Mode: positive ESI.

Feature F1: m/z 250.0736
**s 20-100%** 118.0282 [C7H4NO+ (loss of C2H12O4S)], 144.0443 [C9H6NO+ (loss of H10O4S)], 168.0472 [C8H10NOS+ (loss of CH6O4)], 173.0815 [C8H13O4+ (loss of CH3NOS)], 186.0578 [C8H12NO2S+ (loss of CH2O2 + H2O)], 190.0510 [C7H12NO3S+ (loss of C2H4O2)], 191.0349 [C7H11O4S+ (loss of C2H5NO)], 204.0677 [C8H14NO3S+ (loss of CH2O2)], 208.0624 [C7H14NO4S+ (loss of C2H2O)], 233.0827
ID: Ion formula probably C9H16NO5S+. Estimated probability 0.60. RT = 118 s.
Ranked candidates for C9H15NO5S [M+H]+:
- CC(=O)NC(CSCC(C)C(=O)O)C(=O)O: 0.38
- none of these: 0.62

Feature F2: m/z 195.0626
**w 0-5%** 154.0532
**m 5-20%** 125.0565 [C5H10NaO2+ (loss of C3H2O2)]
**s 20-100%** 153.0519 [C6H10NaO3+ (loss of C2H2O)], 195.0620 [C8H12NaO4+ (precursor)]
ID: Ion formula probably C8H12NaO4+. This scan alone may not settle the call. Estimated probability 0.69. RT = 121 s.
Ranked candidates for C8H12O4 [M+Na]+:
- Methacrolein diacetate, C=C(C)C(OC(C)=O)OC(C)=O: 0.27
- none of these: 0.73

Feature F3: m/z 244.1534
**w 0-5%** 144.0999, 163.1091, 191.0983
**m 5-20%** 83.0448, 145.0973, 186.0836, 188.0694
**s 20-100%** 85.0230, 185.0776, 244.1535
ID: The ion is C12H22NO4+. RT = 121 s

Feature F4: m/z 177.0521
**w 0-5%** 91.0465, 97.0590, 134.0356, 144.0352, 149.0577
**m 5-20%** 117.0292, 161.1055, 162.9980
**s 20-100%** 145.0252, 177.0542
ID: Neutral losses: CO to 149.0577, CH4O to 145.0252. No confident formula. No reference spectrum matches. RT = 128 s

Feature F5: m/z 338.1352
**s 20-100%** 120.0773 [C3H10N3O2+], 127.0488 [C5H7N2O2+], 145.0575, 166.0832, 167.0937, 177.0992, 223.1050 [C11H15N2O3+ (loss of C4H5NO3)], 274.1174 [C14H16N3O3+ (loss of CH2O2 + H2O)], 336.1239, 338.1321 [C15H20N3O6+ (precursor)]
ID: Ion formula probably C15H20N3O6+. Estimated probability 0.61. RT = 115 s.
Ranked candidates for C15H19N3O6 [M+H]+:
- Asp-Gly-Phe, NC(CC(=O)O)C(=O)NCC(=O)NC(Cc1ccccc1)C(=O)O: 0.24
- Gly-Asp-Phe, NCC(=O)NC(CC(=O)O)C(=O)NC(Cc1ccccc1)C(=O)O: 0.09
- NC(C(=O)CO)C(=O)NCC(=O)NC(Cc1ccccc1)C(=O)O (in silico): 0.03
- none of these: 0.64

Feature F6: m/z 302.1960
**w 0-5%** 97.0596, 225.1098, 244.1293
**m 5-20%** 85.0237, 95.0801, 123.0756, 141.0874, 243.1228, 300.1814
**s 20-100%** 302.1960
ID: Ion formula probably C15H28NO5+. RT = 134 s

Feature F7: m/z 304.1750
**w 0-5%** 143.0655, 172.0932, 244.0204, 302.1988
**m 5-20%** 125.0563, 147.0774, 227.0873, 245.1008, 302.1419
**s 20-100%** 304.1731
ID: Ion formula probably C14H26NO6+. This scan alone may not settle the call. RT = 114 s

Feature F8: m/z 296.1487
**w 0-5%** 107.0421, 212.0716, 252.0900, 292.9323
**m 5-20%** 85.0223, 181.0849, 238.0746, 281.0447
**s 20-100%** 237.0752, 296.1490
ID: Ion formula probably C15H22NO5+. This scan alone may not settle the call. RT = 107 s

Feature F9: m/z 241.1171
**w 0-5%** 135.0966, 162.0528 [C9H8NO2+ (loss of C2H9NO2)], 195.1506
**m 5-20%** 130.0847 [C6H12NO2+ (loss of C5H5NO2)], 181.0673, 198.1286
**s 20-100%** 105.0280 [C2H5N2O3+ (loss of C9H12O)], 134.0937, 180.0632 [C9H10NO3+ (loss of C2H7NO)], 197.1252
ID: Likely formula C11H16N2O4 ([M+H]+, ion C11H17N2O4+). Likely class: Carboxylic acids and derivatives. This scan alone may not settle the call. Estimated probability 0.84. RT = 123 s.
Ranked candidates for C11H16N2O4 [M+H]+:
- NC(CCCCn1cccc1C(=O)O)C(=O)O (in silico): 0.11
- none of these: 0.89

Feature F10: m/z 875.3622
**m 5-20%** 186.0726 [C3H12N3O6+], 366.1365, 423.2065, 584.2681, 657.2362, 875.3667 [C34H59N4O22+ (precursor)]
**s 20-100%** 204.0835, 219.1333 [C9H19N2O4+], 274.0863, 422.2113
ID: Ion formula probably C34H59N4O22+. Estimated probability 0.58. RT = 107 s

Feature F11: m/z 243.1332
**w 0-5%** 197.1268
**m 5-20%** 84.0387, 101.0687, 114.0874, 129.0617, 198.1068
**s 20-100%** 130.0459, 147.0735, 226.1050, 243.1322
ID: Likely formula C11H18N2O4 ([M+H]+, ion C11H19N2O4+). Much of the strong signal is not assigned to this ion. RT = 130 s

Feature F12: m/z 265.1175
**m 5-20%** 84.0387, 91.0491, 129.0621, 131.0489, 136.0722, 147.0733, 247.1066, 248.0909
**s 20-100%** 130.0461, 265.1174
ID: The ion is C13H17N2O4+. Much of the strong signal is not assigned to this ion. RT = 131 s

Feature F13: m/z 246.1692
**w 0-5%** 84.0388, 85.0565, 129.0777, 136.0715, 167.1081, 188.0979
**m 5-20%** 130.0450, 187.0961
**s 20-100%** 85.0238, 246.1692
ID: Ion formula probably C12H24NO4+. RT = 130 s

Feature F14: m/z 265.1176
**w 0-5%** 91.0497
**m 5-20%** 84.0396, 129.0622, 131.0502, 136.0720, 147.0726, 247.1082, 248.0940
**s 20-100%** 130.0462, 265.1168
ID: The ion is C13H17N2O4+. Much of the strong signal is not assigned to this ion. RT = 130 s

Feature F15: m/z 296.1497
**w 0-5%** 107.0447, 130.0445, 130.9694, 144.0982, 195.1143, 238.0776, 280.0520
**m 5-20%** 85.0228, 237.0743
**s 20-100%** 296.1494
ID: Ion formula probably C15H22NO5+. This scan alone may not settle the call. RT = 107 s

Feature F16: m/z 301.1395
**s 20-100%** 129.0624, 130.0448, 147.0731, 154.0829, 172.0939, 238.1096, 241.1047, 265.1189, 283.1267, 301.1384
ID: Neutral losses: H2O to 283.1267, 2 H2O to 265.1189. No confident formula. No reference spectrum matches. RT = 111 s

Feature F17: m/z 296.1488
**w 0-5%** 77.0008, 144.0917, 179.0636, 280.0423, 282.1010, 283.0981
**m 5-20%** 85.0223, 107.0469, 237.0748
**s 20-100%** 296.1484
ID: Ion formula probably C15H22NO5+. This scan alone may not settle the call. RT = 109 s

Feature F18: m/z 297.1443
**m 5-20%** 130.0805, 174.0590, 191.0158, 193.1020, 209.0273, 237.1199 [C12H17N2O3+ (loss of C2H4O2)], 279.1317 [C14H19N2O4+ (loss of H2O)], 280.1387
**s 20-100%** 192.1004 [C11H14NO2+ (loss of C3H7NO3)], 297.1457 [C14H21N2O5+ (precursor)]
ID: Ion formula probably C14H21N2O5+. Estimated probability 0.59. RT = 128 s

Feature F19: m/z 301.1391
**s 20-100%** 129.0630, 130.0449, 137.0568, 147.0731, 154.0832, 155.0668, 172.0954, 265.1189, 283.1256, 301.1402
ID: Neutral losses: H2O to 283.1256, 2 H2O to 265.1189, C5H7NO3 to 172.0954. No confident formula. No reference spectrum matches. RT = 112 s

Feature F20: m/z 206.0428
**m 5-20%** 129.0516, 132.0309, 153.0876, 160.0335, 171.0620, 179.0553, 188.0343 [C10H6NO3+ (loss of H2O)], 189.0727
**s 20-100%** 178.0474 [C9H8NO3+ (loss of CO)], 206.0422 [C10H8NO4+ (precursor)]
ID: Likely formula C10H7NO4 ([M+H]+, ion C10H8NO4+). This scan alone may not settle the call. Estimated probability 0.83. RT = 108 s.
Ranked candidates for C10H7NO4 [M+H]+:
- 6-hydroxykynurenic acid, O=C(O)c1cc(=O)c2cc(O)ccc2[nH]1: 0.28
- none of these: 0.72

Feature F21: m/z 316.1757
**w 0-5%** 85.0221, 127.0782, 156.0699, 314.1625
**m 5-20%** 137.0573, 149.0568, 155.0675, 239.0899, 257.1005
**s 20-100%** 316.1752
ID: Ion formula probably C15H26NO6+. This scan alone may not settle the call. RT = 128 s

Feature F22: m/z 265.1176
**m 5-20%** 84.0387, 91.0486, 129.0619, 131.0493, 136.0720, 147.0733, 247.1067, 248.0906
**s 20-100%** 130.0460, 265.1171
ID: The ion is C13H17N2O4+. Much of the strong signal is not assigned to this ion. RT = 132 s

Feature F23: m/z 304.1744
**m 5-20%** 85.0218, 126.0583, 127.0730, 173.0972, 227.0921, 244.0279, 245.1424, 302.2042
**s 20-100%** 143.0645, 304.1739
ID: The ion is C14H26NO6+. This scan alone may not settle the call. RT = 116 s

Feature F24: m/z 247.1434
**w 0-5%** 144.0773
**m 5-20%** 146.0565, 189.0728, 247.1427 [C14H19N2O2+ (precursor)]
**s 20-100%** 188.0679 [C11H10NO2+ (loss of C3H9N)]
ID: The ion is C14H19N2O2+. This scan alone may not settle the call. Estimated probability 0.96. RT = 120 s

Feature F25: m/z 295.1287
**m 5-20%** 88.0429, 121.0787, 162.0217, 196.1018, 235.1166
**s 20-100%** 120.0770, 130.0470, 166.0837, 278.0994 [C14H16NO5+ (loss of NH3)], 295.1283 [C14H19N2O5+ (precursor)]
ID: [M+H]+ of C14H18N2O5; best candidate, uncertain: Glutamylphenylalanine, NC(CCC(=O)NC(Cc1ccccc1)C(=O)O)C(=O)O. Likely class: Carboxylic acids and derivatives. Estimated probability 0.58. RT = 125 s.
Ranked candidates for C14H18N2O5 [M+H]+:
- Glutamylphenylalanine, NC(CCC(=O)NC(Cc1ccccc1)C(=O)O)C(=O)O: 0.58
- CC(=O)NC(CO)C(=O)NC(Cc1ccccc1)C(=O)O: 0.06
- COC(=O)NCCC(=O)NC(Cc1ccccc1)C(=O)O: 0.05
- none of these: 0.31

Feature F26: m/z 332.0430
**w 0-5%** 117.0288, 178.0533, 271.0501
**m 5-20%** 145.0269 [C9H5O2+ (loss of C3H9NO6S)], 150.0596, 154.0863 [C8H12NO2+ (loss of C4H2O6S)]
**s 20-100%** 149.0565, 177.0529 [C10H9O3+ (loss of C2H5NO5S)], 257.0108 [C10H9O6S+ (loss of C2H5NO2)]
ID: Ion formula probably C12H14NO8S+. Estimated probability 0.81. RT = 129 s

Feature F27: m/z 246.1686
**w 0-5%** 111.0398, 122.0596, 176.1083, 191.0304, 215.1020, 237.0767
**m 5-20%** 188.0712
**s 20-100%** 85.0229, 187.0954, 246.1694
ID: The ion is C12H24NO4+. This scan alone may not settle the call. RT = 125 s

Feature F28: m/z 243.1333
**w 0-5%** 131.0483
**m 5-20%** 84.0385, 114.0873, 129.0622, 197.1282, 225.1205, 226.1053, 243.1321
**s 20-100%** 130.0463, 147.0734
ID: Likely formula C11H18N2O4 ([M+H]+, ion C11H19N2O4+). Much of the strong signal is not assigned to this ion. RT = 135 s

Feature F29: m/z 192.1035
**m 5-20%** 97.0608, 115.0711, 170.0453, 176.0797, 192.1047 [C8H18NO2S+ (precursor)]
**s 20-100%** 175.0767 [C8H15O2S+ (loss of NH3)]
ID: Ion formula probably C8H18NO2S+. This scan alone may not settle the call. Estimated probability 0.66. RT = 133 s

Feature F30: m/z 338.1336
**m 5-20%** 320.1203 [C15H18N3O5+ (loss of H2O)]
**s 20-100%** 120.0440 [C7H6NO+], 120.0765 [C3H10N3O2+], 127.0441, 145.0572, 166.0826, 167.0879, 173.0527, 223.1062 [C11H15N2O3+ (loss of C4H5NO3)], 274.1167 [C14H16N3O3+ (loss of CH2O2 + H2O)]
ID: Ion formula probably C15H20N3O6+. Estimated probability 0.61. RT = 114 s.
Ranked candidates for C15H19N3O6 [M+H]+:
- Asp-Gly-Phe, NC(CC(=O)O)C(=O)NCC(=O)NC(Cc1ccccc1)C(=O)O: 0.21
- Gly-Asp-Phe, NCC(=O)NC(CC(=O)O)C(=O)NC(Cc1ccccc1)C(=O)O: 0.04
- none of these: 0.75

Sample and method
Sample origin: Homo sapiens
MS platform: maXis
Study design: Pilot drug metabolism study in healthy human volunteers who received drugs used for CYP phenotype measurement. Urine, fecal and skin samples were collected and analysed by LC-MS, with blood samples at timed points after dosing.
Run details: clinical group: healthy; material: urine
Title: DrugMetabolism
